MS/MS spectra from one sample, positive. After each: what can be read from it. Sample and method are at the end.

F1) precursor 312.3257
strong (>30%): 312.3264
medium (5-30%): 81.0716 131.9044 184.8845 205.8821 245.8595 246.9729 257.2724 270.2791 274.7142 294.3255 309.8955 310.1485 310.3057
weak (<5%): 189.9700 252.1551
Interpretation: Best ion formula, uncertain: C20H42NO+. This scan alone may not settle the call. Retention 748 s.

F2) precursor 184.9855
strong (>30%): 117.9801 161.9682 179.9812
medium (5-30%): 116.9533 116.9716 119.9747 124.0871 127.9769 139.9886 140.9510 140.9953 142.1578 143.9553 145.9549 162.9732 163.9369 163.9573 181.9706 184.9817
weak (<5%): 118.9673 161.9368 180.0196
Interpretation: Likely inorganic or metal-containing ion. Retention 782 s.

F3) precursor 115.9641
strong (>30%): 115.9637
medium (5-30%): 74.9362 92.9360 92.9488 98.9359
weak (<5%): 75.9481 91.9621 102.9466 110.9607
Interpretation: Likely inorganic or metal-containing ion. Retention 791 s.

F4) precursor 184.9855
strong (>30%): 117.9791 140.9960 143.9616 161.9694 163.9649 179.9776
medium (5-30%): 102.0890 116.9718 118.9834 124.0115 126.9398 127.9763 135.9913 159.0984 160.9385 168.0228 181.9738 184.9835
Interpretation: Likely inorganic or metal-containing ion. Retention 749 s.

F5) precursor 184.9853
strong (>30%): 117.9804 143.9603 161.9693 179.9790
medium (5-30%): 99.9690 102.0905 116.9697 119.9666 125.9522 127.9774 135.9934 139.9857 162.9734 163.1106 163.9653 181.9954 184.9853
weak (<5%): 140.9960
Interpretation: Likely inorganic or metal-containing ion. Retention 785 s.

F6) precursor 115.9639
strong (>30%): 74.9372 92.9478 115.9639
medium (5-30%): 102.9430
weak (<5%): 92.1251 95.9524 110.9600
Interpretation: Likely inorganic or metal-containing ion. Retention 793 s.

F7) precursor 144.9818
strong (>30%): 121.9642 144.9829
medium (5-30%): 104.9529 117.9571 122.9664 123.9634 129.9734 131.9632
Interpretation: Likely inorganic or metal-containing ion. Retention 766 s.

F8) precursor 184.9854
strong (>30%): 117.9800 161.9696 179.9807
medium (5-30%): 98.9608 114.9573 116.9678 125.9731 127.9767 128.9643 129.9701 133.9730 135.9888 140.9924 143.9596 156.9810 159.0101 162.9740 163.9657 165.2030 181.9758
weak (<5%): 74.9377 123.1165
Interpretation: Likely inorganic or metal-containing ion. Retention 783 s.

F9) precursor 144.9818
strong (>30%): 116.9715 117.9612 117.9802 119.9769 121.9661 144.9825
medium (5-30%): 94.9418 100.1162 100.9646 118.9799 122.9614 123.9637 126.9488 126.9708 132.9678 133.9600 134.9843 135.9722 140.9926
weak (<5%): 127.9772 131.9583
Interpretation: Likely inorganic or metal-containing ion. Retention 793 s.

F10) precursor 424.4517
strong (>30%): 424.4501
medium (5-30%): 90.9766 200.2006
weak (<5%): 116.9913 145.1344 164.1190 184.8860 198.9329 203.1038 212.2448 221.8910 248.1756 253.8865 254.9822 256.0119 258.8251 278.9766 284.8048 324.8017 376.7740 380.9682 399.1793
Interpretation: Best ion formula, uncertain: C28H58NO+. Retention 773 s.

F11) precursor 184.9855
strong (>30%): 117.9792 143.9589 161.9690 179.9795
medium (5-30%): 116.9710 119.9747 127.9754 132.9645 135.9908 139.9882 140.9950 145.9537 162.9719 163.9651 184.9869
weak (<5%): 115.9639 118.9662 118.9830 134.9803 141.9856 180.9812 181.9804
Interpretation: Likely inorganic or metal-containing ion. Retention 793 s.

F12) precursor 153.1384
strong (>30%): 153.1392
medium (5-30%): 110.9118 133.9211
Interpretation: Best ion formula, uncertain: C9H17N2+. Retention 763 s.

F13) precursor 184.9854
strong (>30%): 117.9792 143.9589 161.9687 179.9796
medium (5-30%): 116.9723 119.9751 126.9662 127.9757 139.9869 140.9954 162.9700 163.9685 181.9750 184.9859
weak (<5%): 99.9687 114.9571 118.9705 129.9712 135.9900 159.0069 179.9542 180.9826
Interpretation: Likely inorganic or metal-containing ion. Retention 794 s.

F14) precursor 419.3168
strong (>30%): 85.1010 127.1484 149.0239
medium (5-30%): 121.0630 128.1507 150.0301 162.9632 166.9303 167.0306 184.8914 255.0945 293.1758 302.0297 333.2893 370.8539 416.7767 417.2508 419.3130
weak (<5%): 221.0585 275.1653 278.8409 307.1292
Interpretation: Ion C26H43O4+, likely [M+H]+ of C26H42O4; structure open. Class: Benzene and substituted derivatives. This scan alone may not settle the call. Retention 739 s.
Annotated peaks: 85.1010 C6H13+; 127.1484 C9H19+; 149.0239 C8H5O3+; 275.1653 C17H23O3+; 293.1758 C17H25O4+; 419.3130 C26H43O4+ (precursor)
Possible structures for C26H42O4 [M+H]+ (probability): Diisononyl phthalate, CC(C)CCCCCCOC(=O)c1ccccc1C(=O)OCCCCCCC(C)C (0.08); Octyl decyl phthalate, CCCCCCCCCCOC(=O)c1ccccc1C(=O)OCCCCCCCC (0.03); something else (0.89)

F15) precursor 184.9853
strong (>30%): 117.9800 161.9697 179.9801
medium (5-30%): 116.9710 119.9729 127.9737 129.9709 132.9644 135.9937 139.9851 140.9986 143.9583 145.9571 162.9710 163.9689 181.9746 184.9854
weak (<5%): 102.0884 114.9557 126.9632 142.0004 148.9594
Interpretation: Likely inorganic or metal-containing ion. Retention 781 s.

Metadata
Organism or sample type: Mus musculus
Mass spectrometer: Bruker impact HD (Q-TOF)
Preparation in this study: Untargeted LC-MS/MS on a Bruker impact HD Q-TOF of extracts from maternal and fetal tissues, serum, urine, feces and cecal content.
Material: urine
Time: embryonic day 17.5
Study: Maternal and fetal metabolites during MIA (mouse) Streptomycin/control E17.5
